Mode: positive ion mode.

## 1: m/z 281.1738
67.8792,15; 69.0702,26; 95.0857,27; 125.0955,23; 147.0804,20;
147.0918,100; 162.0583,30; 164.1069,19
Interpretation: Low-mass fragments fit 147.0918 C9H11N2+, 95.0857 C7H11+, 69.0702 C5H9+. tR 125 s.

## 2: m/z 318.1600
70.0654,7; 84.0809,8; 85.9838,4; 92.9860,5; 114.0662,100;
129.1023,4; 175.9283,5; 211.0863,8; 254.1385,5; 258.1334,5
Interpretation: Formula candidates: C20H20N3O+ (score 0.74, explains 58%). The first would be C20H19N3O as [M+H]+. Under C20H20N3O+: main product ions: 211.0863 C13H11N2O+, 129.1023 C6H13N2O+, 114.0662 C4H8N3O+, 84.0809 C5H10N+, 70.0654 C4H8N+. tR 138 s.

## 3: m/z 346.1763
70.0654,6 <C4H8N+>; 84.0808,16 <C5H10N+>; 86.0964,10 <C5H12N+>; 96.0807,8 <C6H10N+>; 110.0712,24 <C5H8N3+>;
128.0714,5 <C6H10NO2+>; 155.1180,17 <C8H15N2O+ loss of C10H9NO3>; 156.0766,11 <C6H10N3O2+ loss of C12H14O2>; 201.1231,26 <C9H17N2O3+ loss of C9H7NO>; 346.1746,100 <C18H24N3O4+ precursor>
Interpretation: Tentative composition C18H24N3O4+. This ion alone may not settle the call. Estimated probability 0.64. tR 143 s.

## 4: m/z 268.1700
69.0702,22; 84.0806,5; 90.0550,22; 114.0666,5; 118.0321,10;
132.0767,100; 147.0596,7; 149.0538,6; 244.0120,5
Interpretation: Low-mass fragments fit 90.0550 C3H8NO2+, 69.0702 C5H9+. tR 152 s.

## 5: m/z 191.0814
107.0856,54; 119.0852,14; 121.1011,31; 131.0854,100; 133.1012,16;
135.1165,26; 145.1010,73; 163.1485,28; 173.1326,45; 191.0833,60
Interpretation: Ion formula C10H11N2O2+; adduct and structure open. tR 174 s.

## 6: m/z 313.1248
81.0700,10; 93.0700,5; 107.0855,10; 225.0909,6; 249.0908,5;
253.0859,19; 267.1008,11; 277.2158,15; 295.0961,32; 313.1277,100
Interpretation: Low-mass fragments fit 107.0855 C8H11+, 93.0700 C7H9+, 81.0700 C6H9+. tR 208 s.

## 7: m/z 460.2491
126.0220,67 <C2H8NO3S+>; 208.0635,38 <C7H14NO4S+>; 209.1324,5 <C16H17+>; 227.1431,13 <C16H19O+>; 235.1482,23 <C18H19+>;
253.1587,18 <C18H21O+>; 317.2274,22 <C24H29+ loss of C2H9NO4S>; 335.2365,100 <C24H31O+ loss of C2H7NO3S>; 336.2391,11; 460.2503,38 <C26H38NO4S+ precursor>
Interpretation: Tentative composition C26H38NO4S+. Estimated probability 0.52. tR 210 s.
Candidates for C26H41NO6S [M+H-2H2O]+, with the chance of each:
- 0.12 CC(CCC(=O)NCCS(=O)(=O)O)C1CCC2C3C(=O)CC4CC(O)CCC4(C)C3C=CC12C (in silico)
- 0.88 other

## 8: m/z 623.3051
83.0858,14 <C6H11+>; 126.0914,52 <C7H12NO+>; 148.0757,32 <C9H10NO+>; 166.0863,100 <C9H12NO2+>; 174.0553,54 <C10H8NO2+>;
247.1439,13 <C14H19N2O2+>; 299.1374,13 <C14H21NO6+•>; 313.1528,12 <C15H23NO6+•>; 339.1316,49; 466.2281,11
Interpretation: Ion C33H43N4O8+, likely [M+H]+ of C33H42N4O8; structure open. Estimated probability 0.88. tR 226 s.

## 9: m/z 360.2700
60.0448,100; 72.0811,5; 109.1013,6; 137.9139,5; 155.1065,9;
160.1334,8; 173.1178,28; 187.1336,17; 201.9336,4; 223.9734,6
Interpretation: Low-mass fragments fit 160.1334 C8H18NO2+, 109.1013 C8H13+, 72.0811 C4H10N+, 60.0448 C2H6NO+. tR 260 s.

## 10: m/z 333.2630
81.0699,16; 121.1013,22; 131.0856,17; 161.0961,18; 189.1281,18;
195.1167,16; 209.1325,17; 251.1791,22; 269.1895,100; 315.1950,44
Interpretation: Low-mass fragments fit 131.0856 C10H11+, 121.1013 C9H13+, 81.0699 C6H9+. tR 262 s.

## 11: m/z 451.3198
95.0859,41 <C7H11+>; 107.0856,41 <C8H11+>; 124.0393,100; 157.1012,38 <C12H13+>; 159.1170,38 <C12H15+>;
173.1327,40 <C13H17+>; 175.1482,36 <C13H19+>; 199.1484,58 <C15H19+>; 213.1640,34 <C16H21+>; 451.3213,73 <C30H43O3+ precursor>
Interpretation: Ion formula C30H43O3+; adduct and structure open. Estimated probability 1.00. tR 268 s.

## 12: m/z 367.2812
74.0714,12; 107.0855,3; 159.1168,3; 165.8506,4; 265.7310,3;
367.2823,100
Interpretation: Low-mass fragments fit 159.1168 C12H15+, 107.0855 C8H11+, 74.0714 C2H8N3+. tR 285 s.

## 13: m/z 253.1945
168.9470,8; 183.1175,8 <C14H15+ loss of C5H10>; 185.8244,10; 197.1321,12 <C15H17+ loss of C4H8>; 253.1947,100 <C19H25+ precursor>
Interpretation: Tentative composition C19H25+. Estimated probability 0.88. tR 292 s.

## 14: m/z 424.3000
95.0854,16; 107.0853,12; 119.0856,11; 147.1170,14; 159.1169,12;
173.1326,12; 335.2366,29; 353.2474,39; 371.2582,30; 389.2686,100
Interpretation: Low-mass fragments fit 173.1326 C13H17+, 159.1169 C12H15+, 147.1170 C11H15+, 119.0856 C9H11+, 107.0853 C8H11+, 95.0854 C7H11+. tR 293 s.

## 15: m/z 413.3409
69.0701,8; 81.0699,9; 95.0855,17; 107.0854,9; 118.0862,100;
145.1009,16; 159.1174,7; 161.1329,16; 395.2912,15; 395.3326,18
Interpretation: Ion C28H45O2+, likely [M+H]+ of C28H44O2; structure open. Much of the strong signal is not assigned to this ion. tR 295 s.

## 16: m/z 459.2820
75.9346,3; 95.0855,7 <C7H11+>; 97.1015,3 <C7H13+>; 107.0858,4 <C8H11+>; 121.1014,3 <C9H13+>;
135.1166,3 <C10H15+>; 146.1055,3; 169.0955,13 <C6H14N2NaO2+>; 340.6580,3; 459.2827,100 <C24H40N2NaO5+ precursor>
Interpretation: Tentative composition C24H40N2NaO5+. This ion alone may not settle the call. Estimated probability 0.59. tR 303 s.

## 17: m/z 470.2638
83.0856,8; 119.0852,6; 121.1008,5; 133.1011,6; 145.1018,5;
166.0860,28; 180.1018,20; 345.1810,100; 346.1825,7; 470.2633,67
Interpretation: Formula candidates: C26H36N3O5+ (score 0.30, explains 78%). Low-mass fragments fit 133.1011 C10H13+, 121.1008 C9H13+, 119.0852 C9H11+, 83.0856 C6H11+. tR 308 s.

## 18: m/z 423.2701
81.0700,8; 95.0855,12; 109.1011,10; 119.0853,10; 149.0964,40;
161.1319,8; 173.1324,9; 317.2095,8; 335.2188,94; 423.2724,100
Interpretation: Formula candidates: C19H39N2O8+ (score 0.30, explains 87%). Low-mass fragments fit 173.1324 C13H17+, 161.1319 C12H17+, 149.0964 C10H13O+, 119.0853 C9H11+, 109.1011 C8H13+, 95.0855 C7H11+, 81.0700 C6H9+. tR 335 s.

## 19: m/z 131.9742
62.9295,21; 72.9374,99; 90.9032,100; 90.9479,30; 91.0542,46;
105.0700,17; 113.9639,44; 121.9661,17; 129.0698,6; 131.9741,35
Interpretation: Likely inorganic or metal-containing ion. Estimated probability 0.80. tR 352 s.

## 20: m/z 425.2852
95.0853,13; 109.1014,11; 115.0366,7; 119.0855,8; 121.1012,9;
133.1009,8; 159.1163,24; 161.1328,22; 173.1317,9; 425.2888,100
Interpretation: Formula candidates: C19H41N2O8+ (score 0.30, explains 82%); C31H37O+ (score 0.11, explains 82%). Low-mass fragments fit 173.1317 C13H17+, 161.1328 C12H17+, 159.1163 C12H15+, 133.1009 C10H13+, 121.1012 C9H13+, 119.0855 C9H11+, 109.1014 C8H13+, 95.0853 C7H11+. tR 354 s.

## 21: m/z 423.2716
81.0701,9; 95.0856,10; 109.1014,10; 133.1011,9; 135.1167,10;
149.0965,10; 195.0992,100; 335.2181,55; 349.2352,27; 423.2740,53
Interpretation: Formula candidates: C22H38F3O4+ (score 0.23, explains 96%). Low-mass fragments fit 149.0965 C10H13O+, 135.1167 C10H15+, 133.1011 C10H13+, 109.1014 C8H13+, 95.0856 C7H11+, 81.0701 C6H9+. tR 365 s.

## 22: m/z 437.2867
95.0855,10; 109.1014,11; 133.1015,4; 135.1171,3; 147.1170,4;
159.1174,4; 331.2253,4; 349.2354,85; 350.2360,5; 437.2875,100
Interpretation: Formula candidates: C23H42NaO6+ (score 0.19, explains 84%). Low-mass fragments fit 109.1014 C8H13+, 95.0855 C7H11+. tR 385 s.

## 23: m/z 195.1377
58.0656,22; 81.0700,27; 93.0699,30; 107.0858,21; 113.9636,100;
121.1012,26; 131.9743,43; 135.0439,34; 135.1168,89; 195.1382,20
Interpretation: Ion C12H19O2+, likely [M+H]+ of C12H18O2; structure open. tR 404 s.

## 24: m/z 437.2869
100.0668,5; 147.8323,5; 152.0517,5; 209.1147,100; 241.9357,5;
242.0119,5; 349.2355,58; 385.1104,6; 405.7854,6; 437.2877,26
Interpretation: Formula candidates: C23H42NaO6+ (score 0.12, explains 52%). tR 420 s.

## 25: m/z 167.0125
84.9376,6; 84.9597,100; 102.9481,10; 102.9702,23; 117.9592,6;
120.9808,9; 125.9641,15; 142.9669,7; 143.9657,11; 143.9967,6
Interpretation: Likely inorganic or metal-containing ion. Estimated probability 0.80. tR 722 s.

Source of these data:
Organism or sample type: Mus musculus
Mass spectrometer: Q Exactive
Treatment: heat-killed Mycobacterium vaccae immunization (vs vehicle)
Material: feces
Social defeat: SD
Setting: chronic disruption of rhythms
Strain: C57BL/6N
Latitude and longitude as deposited: 40.10 N, 107.25 W
Time: day 48
Method: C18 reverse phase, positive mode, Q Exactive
Dataset: ONR Primary - Stool
Accession: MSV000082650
